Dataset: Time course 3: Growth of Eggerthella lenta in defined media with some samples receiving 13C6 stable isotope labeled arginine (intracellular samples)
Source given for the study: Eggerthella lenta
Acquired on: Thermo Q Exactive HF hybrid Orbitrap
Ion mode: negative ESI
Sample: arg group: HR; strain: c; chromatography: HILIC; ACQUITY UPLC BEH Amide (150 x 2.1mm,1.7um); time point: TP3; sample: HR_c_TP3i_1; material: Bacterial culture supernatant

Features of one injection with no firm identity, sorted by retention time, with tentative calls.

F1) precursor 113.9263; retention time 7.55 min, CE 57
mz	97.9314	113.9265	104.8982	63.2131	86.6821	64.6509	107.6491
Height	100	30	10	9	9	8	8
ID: Reads as inorganic or metal-containing ion. A better scan would help confirm this.

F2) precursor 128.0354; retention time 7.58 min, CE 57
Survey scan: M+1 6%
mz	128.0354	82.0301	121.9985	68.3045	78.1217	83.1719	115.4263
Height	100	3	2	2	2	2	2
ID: Ion formula C5H6NO3-; adduct and structure open. A better scan would help confirm this.

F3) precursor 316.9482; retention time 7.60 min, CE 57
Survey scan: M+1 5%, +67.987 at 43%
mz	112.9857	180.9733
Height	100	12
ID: Likely salt cluster ion: C5H5O10Na4-. A better scan would help confirm this.
